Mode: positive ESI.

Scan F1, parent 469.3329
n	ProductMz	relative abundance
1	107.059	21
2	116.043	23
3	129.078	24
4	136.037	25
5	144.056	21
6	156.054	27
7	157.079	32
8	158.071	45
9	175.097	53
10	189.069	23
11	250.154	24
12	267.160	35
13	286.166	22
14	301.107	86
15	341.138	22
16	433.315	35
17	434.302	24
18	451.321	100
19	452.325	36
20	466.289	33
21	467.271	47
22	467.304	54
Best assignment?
Ion formula probably C30H45O4+. Much of the strong signal is not assigned to this ion. tR 212 s.

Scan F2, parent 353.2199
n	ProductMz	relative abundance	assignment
1	95.057	1	C3H8N2Na+
2	119.059	1
3	160.055	1
4	163.092	1
5	239.109	1
6	247.069	1
7	278.206	1
8	281.118	1
9	333.166	1
10	335.208	16	C20H28N2NaO+ (H2O lost)
11	336.209	2
12	351.203	12
13	351.253	1
14	353.219	100	C20H30N2NaO2+ precursor
What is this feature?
Ion formula probably C20H30N2NaO2+. This scan alone may not settle the call. Confidence 0.77. tR 245 s.

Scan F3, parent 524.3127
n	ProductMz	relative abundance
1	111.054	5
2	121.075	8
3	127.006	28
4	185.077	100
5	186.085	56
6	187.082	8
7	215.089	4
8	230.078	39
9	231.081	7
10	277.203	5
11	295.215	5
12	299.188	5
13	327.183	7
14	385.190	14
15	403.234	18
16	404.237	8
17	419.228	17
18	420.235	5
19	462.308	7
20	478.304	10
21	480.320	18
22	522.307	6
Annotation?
Losses from the precursor: CO2 to 480.320. By mass alone: 121.075 C7H9N2+. tR 207 s.

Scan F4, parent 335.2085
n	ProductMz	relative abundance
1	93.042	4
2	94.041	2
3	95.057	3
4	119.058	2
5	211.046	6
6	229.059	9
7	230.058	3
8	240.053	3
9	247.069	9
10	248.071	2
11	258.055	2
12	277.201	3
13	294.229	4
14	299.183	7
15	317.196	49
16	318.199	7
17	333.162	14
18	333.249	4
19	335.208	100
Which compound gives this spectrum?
Losses from the precursor: H2O to 317.196. Formula candidates: C17H27N4O3+ (30% of fragment height); C16H31O7+ (22% of fragment height). The first would be C17H26N4O3 as [M+H]+. Under C17H27N4O3+: main product ions: 317.196 C17H25N4O2+, 277.201 C15H25N4O+. tR 246 s.

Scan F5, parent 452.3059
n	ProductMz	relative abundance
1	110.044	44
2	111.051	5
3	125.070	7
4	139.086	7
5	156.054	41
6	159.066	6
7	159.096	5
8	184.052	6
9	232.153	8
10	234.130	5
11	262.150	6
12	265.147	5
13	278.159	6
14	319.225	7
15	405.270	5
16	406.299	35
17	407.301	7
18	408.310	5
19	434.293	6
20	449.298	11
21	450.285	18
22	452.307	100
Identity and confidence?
Losses from the precursor: H2O to 434.293, CH2O2 to 406.299. tR 218 s.

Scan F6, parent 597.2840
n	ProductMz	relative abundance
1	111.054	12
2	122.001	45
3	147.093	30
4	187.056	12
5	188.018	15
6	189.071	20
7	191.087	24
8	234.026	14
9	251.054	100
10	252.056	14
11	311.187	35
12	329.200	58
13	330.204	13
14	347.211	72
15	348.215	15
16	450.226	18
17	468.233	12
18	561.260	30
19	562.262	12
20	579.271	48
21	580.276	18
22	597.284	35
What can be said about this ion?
Losses from the precursor: H2O to 579.271, 2 H2O to 561.260. tR 203 s.

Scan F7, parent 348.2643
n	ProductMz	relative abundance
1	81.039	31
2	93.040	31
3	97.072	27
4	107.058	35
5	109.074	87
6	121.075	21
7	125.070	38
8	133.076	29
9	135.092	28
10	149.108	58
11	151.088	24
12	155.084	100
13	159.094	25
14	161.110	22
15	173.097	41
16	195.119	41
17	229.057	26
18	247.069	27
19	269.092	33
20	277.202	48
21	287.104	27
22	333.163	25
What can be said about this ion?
By mass alone: 135.092 C8H11N2+, 133.076 C8H9N2+. tR 230 s.

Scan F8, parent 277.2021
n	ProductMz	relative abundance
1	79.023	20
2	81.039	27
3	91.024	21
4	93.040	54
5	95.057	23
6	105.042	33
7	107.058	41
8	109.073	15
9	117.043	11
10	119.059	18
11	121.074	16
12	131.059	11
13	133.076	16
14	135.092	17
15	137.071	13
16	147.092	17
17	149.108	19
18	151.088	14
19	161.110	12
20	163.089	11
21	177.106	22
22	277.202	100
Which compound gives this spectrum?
By mass alone: 137.071 C7H9N2O+, 135.092 C8H11N2+, 133.076 C8H9N2+. tR 250 s.

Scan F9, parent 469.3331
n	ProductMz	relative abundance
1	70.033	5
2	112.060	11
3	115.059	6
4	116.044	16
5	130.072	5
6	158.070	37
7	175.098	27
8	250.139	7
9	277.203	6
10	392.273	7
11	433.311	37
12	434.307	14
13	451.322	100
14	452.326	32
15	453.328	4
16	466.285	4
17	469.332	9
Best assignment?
Ion formula probably C30H45O4+. This scan alone may not settle the call. tR 210 s.

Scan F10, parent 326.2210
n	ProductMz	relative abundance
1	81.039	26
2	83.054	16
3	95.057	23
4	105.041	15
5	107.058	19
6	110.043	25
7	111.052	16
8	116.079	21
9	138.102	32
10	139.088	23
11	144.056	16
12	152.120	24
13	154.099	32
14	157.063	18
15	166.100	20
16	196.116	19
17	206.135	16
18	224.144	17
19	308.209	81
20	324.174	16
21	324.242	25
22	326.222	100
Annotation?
Losses from the precursor: H2O to 308.209. By mass alone: 138.102 C7H12N3+. tR 222 s.

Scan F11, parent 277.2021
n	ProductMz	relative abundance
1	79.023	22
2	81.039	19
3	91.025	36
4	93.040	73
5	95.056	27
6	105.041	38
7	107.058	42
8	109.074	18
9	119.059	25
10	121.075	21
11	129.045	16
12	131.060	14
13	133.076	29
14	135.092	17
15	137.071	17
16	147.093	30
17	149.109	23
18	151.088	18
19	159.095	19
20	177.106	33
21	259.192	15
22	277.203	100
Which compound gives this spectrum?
Losses from the precursor: H2O to 259.192. By mass alone: 137.071 C7H9N2O+, 135.092 C8H11N2+, 133.076 C8H9N2+, 131.060 C8H7N2+. tR 249 s.

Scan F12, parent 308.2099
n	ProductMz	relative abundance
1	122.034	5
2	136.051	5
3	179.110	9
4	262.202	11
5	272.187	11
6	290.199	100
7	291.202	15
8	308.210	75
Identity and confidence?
Losses from the precursor: H2O to 290.199, 2 H2O to 272.187. Formula candidates: C13H31N3O3P+ (36% of fragment height). tR 211 s.

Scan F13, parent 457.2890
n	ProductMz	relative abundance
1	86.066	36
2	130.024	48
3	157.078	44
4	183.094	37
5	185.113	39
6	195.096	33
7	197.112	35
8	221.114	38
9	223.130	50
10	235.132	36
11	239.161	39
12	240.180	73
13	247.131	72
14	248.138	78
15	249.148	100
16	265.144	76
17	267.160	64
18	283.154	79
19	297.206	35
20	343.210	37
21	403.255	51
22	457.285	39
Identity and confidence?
Losses from the precursor: 3 H2O to 403.255. tR 210 s.

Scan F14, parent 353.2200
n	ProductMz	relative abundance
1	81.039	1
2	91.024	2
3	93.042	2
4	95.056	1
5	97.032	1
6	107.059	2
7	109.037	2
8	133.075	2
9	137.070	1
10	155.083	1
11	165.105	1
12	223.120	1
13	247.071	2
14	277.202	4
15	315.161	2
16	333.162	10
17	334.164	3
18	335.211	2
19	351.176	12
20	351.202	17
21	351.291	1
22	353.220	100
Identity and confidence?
Ion formula probably C20H30N2NaO2+. This scan alone may not settle the call. tR 249 s.

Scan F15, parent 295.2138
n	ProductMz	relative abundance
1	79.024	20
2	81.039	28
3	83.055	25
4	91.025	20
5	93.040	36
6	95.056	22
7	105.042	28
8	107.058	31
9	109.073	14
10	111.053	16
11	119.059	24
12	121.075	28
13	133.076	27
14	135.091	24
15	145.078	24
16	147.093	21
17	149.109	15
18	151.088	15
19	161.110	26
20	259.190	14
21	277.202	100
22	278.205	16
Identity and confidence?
Losses from the precursor: H2O to 277.202. By mass alone: 135.091 C8H11N2+, 133.076 C8H9N2+. tR 245 s.

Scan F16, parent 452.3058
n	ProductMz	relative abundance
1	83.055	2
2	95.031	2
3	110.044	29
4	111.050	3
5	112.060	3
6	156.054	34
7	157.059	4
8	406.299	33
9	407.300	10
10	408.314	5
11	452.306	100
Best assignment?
Losses from the precursor: CO2 to 408.314, CH2O2 to 406.299. tR 220 s.

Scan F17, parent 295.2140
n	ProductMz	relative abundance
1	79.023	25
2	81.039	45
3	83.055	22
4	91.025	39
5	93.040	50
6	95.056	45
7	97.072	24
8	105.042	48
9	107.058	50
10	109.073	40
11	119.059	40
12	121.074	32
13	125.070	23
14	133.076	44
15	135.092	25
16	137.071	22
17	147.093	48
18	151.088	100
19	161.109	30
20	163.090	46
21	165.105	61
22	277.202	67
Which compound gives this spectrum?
Losses from the precursor: H2O to 277.202. By mass alone: 137.071 C7H9N2O+, 135.092 C8H11N2+, 133.076 C8H9N2+. tR 228 s.

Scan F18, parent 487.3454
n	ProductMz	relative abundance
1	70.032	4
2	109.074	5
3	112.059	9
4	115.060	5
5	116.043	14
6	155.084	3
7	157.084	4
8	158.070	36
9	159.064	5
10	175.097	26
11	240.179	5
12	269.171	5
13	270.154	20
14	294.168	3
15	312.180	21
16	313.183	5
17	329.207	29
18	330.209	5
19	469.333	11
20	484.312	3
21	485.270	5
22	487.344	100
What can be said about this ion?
Losses from the precursor: H2O to 469.333. tR 211 s.

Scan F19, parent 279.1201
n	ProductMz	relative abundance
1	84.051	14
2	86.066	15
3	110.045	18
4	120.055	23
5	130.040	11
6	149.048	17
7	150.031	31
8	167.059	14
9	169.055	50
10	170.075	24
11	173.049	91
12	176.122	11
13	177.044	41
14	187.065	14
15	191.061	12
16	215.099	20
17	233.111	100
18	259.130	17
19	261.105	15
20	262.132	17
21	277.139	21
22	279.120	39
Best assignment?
By mass alone: 130.040 C7H4N3+. tR 158 s.

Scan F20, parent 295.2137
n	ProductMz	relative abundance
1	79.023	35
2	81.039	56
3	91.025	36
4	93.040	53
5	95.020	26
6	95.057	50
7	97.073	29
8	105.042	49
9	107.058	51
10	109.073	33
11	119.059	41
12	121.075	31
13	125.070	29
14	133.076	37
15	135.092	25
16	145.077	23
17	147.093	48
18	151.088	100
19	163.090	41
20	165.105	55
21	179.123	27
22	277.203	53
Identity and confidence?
Losses from the precursor: H2O to 277.203. By mass alone: 135.092 C8H11N2+, 133.076 C8H9N2+, 121.075 C7H9N2+. tR 229 s.

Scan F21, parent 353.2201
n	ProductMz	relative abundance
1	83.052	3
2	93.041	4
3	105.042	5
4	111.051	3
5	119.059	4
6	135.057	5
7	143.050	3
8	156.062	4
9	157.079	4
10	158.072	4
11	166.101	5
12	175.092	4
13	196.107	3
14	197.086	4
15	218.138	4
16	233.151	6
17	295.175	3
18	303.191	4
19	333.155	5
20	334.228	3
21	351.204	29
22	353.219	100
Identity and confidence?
Ion formula probably C20H30N2NaO2+. This scan alone may not settle the call. tR 239 s.

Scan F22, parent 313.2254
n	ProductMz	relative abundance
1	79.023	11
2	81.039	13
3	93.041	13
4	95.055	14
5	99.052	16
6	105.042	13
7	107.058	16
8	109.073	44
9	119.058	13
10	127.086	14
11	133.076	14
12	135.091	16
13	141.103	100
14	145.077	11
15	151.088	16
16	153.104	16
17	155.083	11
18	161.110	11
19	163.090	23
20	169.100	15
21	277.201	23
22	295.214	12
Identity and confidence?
Losses from the precursor: H2O to 295.214. By mass alone: 169.100 C13H13+, 141.103 C7H13N2O+, 135.091 C8H11N2+, 133.076 C8H9N2+. tR 244 s.

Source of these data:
Study organism: Several mushrooms species
Instrument: impact HD
Sample: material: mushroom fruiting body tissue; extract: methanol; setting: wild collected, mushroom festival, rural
Title: Mount Pisgah Mushrooms 2019 Samples
Keywords: Mushrooms, Mount Pisgah
Repository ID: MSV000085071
